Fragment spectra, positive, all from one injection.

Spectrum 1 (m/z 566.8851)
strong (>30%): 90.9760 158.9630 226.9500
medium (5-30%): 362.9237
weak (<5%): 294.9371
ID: Reads as inorganic or metal-containing ion. Retention 483 s.

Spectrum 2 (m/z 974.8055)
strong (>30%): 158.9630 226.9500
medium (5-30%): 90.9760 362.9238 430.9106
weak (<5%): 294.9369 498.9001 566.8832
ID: Likely salt cluster ion: C14H10O24F6Na13+. Retention 483 s.

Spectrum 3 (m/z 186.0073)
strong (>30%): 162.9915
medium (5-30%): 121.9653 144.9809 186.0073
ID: Reads as inorganic or metal-containing ion. This scan alone may not settle the call. Retention 484 s.

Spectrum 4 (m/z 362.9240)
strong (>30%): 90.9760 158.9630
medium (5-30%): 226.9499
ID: Reads as inorganic or metal-containing ion. Retention 484 s.

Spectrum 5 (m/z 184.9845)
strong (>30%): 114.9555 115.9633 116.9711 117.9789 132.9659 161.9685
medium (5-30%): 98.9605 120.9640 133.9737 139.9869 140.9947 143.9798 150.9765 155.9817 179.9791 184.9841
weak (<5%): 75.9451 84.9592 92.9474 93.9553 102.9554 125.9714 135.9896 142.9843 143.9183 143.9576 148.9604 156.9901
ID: Reads as inorganic or metal-containing ion. Retention 484 s.

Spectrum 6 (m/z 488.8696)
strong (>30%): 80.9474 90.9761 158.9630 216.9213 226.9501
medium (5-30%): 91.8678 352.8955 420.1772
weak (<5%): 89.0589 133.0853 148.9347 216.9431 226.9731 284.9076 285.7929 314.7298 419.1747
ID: Reads as inorganic or metal-containing ion. Retention 484 s.

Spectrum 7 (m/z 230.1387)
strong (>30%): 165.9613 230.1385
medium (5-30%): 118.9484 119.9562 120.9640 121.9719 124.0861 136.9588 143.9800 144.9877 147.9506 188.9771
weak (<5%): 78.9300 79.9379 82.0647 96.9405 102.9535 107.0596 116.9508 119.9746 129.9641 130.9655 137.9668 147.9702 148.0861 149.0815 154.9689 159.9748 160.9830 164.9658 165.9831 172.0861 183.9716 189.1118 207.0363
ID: Ion formula probably C12H16N5+. The call may need more than this one scan. Retention 485 s.

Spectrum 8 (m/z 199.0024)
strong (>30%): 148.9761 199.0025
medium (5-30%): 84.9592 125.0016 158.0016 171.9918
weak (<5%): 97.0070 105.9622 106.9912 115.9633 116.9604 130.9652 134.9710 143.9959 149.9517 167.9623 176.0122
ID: Reads as inorganic or metal-containing ion. This scan alone may not settle the call. Retention 486 s.

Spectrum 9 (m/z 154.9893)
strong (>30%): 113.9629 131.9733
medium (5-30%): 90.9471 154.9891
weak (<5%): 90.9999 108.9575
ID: Reads as inorganic or metal-containing ion. Retention 486 s.

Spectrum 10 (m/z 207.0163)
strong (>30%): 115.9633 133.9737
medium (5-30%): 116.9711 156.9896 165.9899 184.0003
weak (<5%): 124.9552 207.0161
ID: Reads as inorganic or metal-containing ion. This scan alone may not settle the call. Retention 486 s.

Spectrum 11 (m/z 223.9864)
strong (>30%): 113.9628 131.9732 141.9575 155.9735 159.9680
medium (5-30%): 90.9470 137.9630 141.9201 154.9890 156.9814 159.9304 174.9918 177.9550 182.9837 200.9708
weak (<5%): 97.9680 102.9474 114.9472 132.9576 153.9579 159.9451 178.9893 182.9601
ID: Reads as inorganic or metal-containing ion. Retention 486 s.

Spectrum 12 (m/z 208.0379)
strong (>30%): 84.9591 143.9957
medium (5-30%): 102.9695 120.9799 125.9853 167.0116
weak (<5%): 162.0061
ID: Likely calcium adduct ion: CaC7H10N3O2+. Retention 487 s.

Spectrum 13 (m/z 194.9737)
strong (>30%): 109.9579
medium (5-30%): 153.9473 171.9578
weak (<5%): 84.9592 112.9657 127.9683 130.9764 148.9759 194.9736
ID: Reads as inorganic or metal-containing ion. Retention 487 s.

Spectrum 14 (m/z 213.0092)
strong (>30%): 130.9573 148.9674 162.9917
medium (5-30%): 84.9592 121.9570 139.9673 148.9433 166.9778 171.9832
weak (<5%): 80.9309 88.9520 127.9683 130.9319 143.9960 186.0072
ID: Reads as inorganic or metal-containing ion. Retention 487 s.

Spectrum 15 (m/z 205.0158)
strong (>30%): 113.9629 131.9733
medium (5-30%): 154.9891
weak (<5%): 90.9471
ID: Reads as inorganic or metal-containing ion. Retention 487 s.

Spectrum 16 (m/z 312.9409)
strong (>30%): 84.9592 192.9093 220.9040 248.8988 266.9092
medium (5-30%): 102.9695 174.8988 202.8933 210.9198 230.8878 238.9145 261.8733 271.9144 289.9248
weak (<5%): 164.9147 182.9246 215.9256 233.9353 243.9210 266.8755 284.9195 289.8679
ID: Reads as inorganic or metal-containing ion. Retention 488 s.

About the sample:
MS platform: Q Exactive
Sample metadata: run type: blank
Dataset: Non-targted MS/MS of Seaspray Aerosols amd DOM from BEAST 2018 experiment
